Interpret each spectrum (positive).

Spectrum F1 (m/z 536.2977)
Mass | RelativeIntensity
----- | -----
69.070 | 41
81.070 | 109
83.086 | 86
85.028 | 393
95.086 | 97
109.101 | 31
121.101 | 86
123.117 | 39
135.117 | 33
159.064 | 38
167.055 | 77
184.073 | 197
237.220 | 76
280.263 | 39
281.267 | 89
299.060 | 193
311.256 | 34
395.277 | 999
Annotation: Candidate ion formulas, none certain: C32H42NO6+ (score 0.64, explains 86%); C25H47NO9P+ (score 0.11, explains 86%). Assuming C32H42NO6+: main product ions: 237.220 C16H29O+, 167.055 C5H11O6+, 121.101 C9H13+, 95.086 C7H11+, 85.028 C4H5O2+, 83.086 C6H11+, 81.070 C6H9+, 69.070 C5H9+. Elutes at 24.4 min.

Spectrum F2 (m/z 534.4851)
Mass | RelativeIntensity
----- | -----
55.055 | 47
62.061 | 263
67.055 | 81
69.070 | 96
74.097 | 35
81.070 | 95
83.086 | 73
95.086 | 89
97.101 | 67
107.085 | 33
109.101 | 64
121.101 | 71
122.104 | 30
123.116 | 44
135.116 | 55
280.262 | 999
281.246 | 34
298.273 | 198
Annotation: C34H64NO3+; most likely C34H63NO3 as [M+H]+. No structure assigned. Estimated probability 0.86. Elutes at 24.4 min.
Annotated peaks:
  298.273 C18H36NO2+
  280.262 C18H34NO+
  135.116 C10H15+
  123.116 C9H15+
  121.101 C9H13+
  109.101 C8H13+
  97.101 C7H13+
  95.086 C7H11+
  83.086 C6H11+
  81.070 C6H9+
  69.070 C5H9+
  67.055 C5H7+
  62.061 C2H8NO+
  55.055 C4H7+

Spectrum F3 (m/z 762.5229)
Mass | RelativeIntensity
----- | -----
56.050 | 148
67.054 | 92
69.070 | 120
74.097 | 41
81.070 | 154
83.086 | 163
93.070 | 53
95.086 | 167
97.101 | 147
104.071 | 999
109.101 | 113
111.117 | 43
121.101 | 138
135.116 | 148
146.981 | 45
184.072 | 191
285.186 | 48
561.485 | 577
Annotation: Best ion formula, uncertain: C40H77NO10P+. This ion alone may not settle the call. Estimated probability 0.61. Elutes at 24.3 min.
Annotated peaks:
  561.485 C36H65O4+
  285.186 C19H25O2+
  184.072 C5H15NO4P+
  135.116 C10H15+
  121.101 C9H13+
  111.117 C8H15+
  109.101 C8H13+
  104.071 C4H10NO2+
  97.101 C7H13+
  95.086 C7H11+
  93.070 C7H9+
  83.086 C6H11+
  81.070 C6H9+
  74.097 C4H12N+
  69.070 C5H9+
  67.054 C5H7+
  56.050 C3H6N+

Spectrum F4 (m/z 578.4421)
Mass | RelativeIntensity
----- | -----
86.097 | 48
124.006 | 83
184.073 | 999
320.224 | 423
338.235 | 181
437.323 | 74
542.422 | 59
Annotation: Candidate ion formulas, none certain: C31H64NO6S+ (score 0.23, explains 87%). Elutes at 24.4 min.

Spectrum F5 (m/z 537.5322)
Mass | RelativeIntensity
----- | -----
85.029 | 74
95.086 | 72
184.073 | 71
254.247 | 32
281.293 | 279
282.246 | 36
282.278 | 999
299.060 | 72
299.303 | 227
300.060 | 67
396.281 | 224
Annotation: [M+H]+ of C34H68N2O2; probably N-[2-(hexadecanoylamino)ethyl]hexadecanamide, CCCCCCCCCCCCCCCC(=O)NCCNC(=O)CCCCCCCCCCCCCCC or a near isomer. Estimated probability 0.70. Elutes at 24.7 min.
Annotated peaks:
  299.303 C18H39N2O+
  282.278 C18H36NO+
  281.293 C18H37N2+
  95.086 C7H11+
  85.029 C4H5O2+
Ranked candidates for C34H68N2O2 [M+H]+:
  N-[2-(hexadecanoylamino)ethyl]hexadecanamide, CCCCCCCCCCCCCCCC(=O)NCCNC(=O)CCCCCCCCCCCCCCC (0.70)
  2-hexyl-N-[2-(2-hexyldecanoylamino)ethyl]decanamide, CCCCCCCCC(CCCCCC)C(=O)NCCNC(=O)C(CCCCCC)CCCCCCCC (0.04)
  not listed (0.26)

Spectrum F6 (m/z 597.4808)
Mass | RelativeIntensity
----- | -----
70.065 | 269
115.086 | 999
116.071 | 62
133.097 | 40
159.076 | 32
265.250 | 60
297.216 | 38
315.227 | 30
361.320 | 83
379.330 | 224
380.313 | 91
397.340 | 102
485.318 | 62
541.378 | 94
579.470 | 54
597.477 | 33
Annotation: Best ion formula, uncertain: C34H65N2O6+. Estimated probability 0.64. Elutes at 24.3 min.
Annotated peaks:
  597.477 precursor
  579.470 C34H63N2O5+ loss of H2O
  397.340 C23H45N2O3+
  379.330 C23H43N2O2+
  361.320 C23H41N2O+
  133.097 C5H13N2O2+
  116.071 C5H10NO2+
  115.086 C5H11N2O+
  70.065 C4H8N+

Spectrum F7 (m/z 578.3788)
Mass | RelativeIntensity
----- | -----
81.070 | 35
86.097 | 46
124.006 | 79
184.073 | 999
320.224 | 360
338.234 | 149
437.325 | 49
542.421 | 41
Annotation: C29H57NO8P+; most likely C29H56NO8P as [M+H]+. No structure assigned. Class: Glycerophospholipids. Estimated probability 0.77. Elutes at 24.3 min.
Annotated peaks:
  437.325 C26H45O5+ loss of C3H12NO3P
  184.073 C5H15NO4P+
  86.097 C5H12N+

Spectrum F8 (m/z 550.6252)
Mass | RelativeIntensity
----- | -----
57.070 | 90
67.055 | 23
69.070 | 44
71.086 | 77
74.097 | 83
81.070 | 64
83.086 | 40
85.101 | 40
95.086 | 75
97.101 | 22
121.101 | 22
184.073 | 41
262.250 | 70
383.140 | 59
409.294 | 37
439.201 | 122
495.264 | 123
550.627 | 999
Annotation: By mass alone: 121.101 C9H13+, 97.101 C7H13+, 95.086 C7H11+, 85.101 C6H13+, 83.086 C6H11+, 81.070 C6H9+, 74.097 C4H12N+, 71.086 C5H11+, 69.070 C5H9+, 67.055 C5H7+, 57.070 C4H9+. Elutes at 24.3 min.

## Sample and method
Source: Olleya marilimosa
Mass spectrometer: Q Exactive Plus
Study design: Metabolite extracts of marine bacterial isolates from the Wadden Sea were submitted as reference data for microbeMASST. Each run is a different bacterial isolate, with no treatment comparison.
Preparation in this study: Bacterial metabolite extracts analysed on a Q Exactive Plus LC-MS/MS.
Material: bacterial metabolite extract
Setting: Wadden Sea isolate
Dataset: microbeMASST submission MPI Bremen
MassIVE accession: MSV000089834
